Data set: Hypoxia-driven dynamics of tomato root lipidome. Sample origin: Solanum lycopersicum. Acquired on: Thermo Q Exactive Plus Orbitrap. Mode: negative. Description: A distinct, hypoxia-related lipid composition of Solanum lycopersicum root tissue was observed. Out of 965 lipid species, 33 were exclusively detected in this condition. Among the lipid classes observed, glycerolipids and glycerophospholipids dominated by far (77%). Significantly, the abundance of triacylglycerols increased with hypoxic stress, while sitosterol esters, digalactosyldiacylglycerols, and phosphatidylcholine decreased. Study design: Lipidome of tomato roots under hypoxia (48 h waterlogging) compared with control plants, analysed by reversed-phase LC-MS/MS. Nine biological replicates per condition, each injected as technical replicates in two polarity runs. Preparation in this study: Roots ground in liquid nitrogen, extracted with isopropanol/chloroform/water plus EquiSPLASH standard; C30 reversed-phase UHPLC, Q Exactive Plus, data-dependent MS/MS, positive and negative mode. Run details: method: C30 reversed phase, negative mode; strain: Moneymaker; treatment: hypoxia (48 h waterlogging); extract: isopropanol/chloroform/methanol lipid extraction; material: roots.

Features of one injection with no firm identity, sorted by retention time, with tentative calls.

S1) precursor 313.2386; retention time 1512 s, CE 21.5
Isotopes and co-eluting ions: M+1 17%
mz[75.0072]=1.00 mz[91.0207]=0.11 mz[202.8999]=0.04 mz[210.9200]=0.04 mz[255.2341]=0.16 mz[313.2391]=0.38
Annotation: Ion C18H33O4-, likely [M-H]- of C18H34O4; structure open. Some main peaks are unassigned, so the spectrum may be mixed.

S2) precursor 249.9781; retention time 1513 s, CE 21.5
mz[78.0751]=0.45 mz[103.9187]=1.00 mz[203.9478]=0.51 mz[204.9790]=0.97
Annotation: Reads as inorganic or metal-containing ion. The spectrum may be mixed.

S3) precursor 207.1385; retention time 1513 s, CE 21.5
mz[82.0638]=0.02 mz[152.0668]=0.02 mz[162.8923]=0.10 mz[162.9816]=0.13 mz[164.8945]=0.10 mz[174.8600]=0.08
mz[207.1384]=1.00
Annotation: Ion formula C13H19O2-; adduct and structure open. Possibly formed in the source. The spectrum may be mixed.

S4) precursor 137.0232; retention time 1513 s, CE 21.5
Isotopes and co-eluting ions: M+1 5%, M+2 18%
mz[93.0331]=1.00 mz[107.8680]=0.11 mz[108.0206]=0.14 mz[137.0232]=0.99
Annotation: Reads as inorganic or metal-containing ion. This scan alone may not settle the call.

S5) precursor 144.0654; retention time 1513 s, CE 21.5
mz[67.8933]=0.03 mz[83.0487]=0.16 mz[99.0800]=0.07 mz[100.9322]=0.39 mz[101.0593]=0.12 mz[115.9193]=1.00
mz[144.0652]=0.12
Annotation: Reads as inorganic or metal-containing ion.

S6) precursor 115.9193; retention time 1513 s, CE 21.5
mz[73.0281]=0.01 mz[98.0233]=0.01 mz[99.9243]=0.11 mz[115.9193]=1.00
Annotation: Reads as inorganic or metal-containing ion.

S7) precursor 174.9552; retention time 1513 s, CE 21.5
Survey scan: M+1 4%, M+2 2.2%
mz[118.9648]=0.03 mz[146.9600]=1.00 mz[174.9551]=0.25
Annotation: Reads as inorganic or metal-containing ion.

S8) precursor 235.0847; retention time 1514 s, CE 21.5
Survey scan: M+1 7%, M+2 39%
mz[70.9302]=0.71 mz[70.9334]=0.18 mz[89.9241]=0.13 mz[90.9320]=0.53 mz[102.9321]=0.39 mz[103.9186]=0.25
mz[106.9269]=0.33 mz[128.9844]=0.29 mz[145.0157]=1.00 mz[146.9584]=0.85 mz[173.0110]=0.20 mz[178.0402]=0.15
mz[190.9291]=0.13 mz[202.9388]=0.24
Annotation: Reads as inorganic or metal-containing ion. This scan alone may not settle the call.

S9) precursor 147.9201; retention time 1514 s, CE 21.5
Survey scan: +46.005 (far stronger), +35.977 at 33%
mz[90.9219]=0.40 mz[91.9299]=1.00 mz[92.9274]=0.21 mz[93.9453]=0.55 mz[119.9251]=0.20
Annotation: Reads as inorganic or metal-containing ion.

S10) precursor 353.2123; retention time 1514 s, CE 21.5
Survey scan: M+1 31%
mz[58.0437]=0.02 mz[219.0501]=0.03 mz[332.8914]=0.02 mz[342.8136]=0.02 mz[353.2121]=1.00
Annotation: Tentative composition C23H29O3-. This scan alone may not settle the call.

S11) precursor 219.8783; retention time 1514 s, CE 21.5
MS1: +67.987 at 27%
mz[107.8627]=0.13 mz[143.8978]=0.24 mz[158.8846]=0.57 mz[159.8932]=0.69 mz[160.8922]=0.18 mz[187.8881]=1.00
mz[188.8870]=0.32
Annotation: Reads as inorganic or metal-containing ion.

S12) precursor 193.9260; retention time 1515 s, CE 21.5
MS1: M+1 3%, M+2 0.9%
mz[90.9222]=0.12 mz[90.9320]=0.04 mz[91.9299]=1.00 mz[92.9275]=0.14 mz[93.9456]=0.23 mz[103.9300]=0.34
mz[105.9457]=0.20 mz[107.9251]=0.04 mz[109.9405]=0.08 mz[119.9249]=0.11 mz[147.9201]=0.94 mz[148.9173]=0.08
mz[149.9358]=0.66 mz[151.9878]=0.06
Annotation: Reads as inorganic or metal-containing ion.

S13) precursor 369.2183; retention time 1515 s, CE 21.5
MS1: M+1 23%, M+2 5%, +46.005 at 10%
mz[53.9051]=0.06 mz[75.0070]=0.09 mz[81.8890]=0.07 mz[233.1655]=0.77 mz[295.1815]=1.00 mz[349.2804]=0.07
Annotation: Tentative composition C22H29N2O3-. This scan alone may not settle the call.
Peaks:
  295.1815 C19H23N2O- (loss of C3H6O2)
  233.1655 C14H21N2O-

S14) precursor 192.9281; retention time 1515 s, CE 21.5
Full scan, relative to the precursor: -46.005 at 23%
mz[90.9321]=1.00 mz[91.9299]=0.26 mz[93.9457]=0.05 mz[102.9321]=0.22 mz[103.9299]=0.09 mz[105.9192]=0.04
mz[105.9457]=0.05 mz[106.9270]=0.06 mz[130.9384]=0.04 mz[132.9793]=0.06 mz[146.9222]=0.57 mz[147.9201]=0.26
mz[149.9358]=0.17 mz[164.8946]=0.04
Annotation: Reads as inorganic or metal-containing ion.

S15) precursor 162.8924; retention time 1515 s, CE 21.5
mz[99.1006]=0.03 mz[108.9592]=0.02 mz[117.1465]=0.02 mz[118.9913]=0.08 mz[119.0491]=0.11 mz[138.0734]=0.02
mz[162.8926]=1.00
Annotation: Reads as inorganic or metal-containing ion. This scan alone may not settle the call. The spectrum may be mixed.

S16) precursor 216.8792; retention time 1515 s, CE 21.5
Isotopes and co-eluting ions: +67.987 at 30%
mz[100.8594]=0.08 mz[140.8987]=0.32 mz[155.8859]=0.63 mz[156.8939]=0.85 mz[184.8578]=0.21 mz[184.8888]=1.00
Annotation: Reads as inorganic or metal-containing ion.

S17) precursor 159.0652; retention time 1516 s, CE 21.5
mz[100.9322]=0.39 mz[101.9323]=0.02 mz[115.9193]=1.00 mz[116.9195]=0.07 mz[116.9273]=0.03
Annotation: Reads as inorganic or metal-containing ion. The spectrum may be mixed.

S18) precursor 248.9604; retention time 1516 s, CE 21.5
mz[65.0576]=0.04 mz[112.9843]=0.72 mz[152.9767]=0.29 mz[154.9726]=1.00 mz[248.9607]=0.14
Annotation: Reads as inorganic or metal-containing ion.

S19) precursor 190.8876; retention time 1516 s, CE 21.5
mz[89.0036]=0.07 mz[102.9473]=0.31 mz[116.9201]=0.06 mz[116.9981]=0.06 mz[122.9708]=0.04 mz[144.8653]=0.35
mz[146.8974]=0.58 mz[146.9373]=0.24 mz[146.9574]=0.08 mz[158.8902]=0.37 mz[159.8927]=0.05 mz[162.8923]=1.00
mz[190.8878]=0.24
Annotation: Reads as inorganic or metal-containing ion. The spectrum may be mixed.

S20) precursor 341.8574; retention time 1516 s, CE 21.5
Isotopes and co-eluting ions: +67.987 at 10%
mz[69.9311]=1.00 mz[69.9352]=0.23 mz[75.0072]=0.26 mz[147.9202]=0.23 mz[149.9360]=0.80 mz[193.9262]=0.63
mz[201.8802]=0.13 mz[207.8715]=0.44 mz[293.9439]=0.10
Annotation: Reads as inorganic or metal-containing ion.

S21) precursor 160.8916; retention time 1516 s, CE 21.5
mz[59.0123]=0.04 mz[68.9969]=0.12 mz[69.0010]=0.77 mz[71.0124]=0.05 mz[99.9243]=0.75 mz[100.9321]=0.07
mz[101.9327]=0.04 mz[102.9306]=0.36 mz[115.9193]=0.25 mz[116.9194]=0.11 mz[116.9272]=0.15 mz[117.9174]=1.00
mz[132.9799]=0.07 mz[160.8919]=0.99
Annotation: Reads as inorganic or metal-containing ion. The spectrum may be mixed.

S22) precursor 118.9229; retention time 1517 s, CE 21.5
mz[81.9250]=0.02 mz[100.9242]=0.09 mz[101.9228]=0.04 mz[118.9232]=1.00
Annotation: Reads as inorganic or metal-containing ion. This scan alone may not settle the call. The spectrum may be mixed.

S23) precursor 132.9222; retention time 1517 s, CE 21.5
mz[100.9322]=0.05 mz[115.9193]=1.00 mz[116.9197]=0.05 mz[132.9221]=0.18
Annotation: Reads as inorganic or metal-containing ion. This scan alone may not settle the call.

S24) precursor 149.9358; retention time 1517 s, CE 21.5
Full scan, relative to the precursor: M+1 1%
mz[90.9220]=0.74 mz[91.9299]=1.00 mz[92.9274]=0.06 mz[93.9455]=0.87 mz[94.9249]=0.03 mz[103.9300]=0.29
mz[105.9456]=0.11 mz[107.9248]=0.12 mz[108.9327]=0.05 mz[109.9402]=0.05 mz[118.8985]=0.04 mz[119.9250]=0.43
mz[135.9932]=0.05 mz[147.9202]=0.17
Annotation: Reads as inorganic or metal-containing ion.

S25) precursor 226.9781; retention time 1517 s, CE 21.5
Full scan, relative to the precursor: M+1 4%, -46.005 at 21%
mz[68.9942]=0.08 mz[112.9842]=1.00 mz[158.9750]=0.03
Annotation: Reads as inorganic or metal-containing ion. This scan alone may not settle the call.

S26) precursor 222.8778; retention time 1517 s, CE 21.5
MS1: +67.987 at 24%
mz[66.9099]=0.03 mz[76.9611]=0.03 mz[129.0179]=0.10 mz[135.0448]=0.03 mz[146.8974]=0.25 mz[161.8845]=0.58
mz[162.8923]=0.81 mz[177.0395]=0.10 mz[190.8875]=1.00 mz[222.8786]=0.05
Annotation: Reads as inorganic or metal-containing ion.

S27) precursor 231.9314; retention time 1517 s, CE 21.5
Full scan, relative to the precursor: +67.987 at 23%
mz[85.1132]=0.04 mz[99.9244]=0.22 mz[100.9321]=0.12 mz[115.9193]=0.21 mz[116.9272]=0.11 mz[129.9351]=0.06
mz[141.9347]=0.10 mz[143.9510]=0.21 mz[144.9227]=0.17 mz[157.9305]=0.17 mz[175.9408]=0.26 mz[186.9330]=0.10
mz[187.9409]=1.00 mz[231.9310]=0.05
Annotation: Reads as inorganic or metal-containing ion.

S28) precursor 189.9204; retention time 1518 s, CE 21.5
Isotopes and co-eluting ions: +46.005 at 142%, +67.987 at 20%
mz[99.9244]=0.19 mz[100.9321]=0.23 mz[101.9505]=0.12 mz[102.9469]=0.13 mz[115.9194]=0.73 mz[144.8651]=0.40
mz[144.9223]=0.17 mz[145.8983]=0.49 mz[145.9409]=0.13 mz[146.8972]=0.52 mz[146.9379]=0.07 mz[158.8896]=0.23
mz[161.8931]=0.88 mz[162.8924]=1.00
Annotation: Reads as inorganic or metal-containing ion.

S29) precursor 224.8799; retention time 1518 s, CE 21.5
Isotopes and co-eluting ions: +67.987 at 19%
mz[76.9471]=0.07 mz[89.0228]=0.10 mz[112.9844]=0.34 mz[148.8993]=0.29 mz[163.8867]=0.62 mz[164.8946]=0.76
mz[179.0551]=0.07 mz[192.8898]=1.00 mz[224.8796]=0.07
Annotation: Reads as inorganic or metal-containing ion.
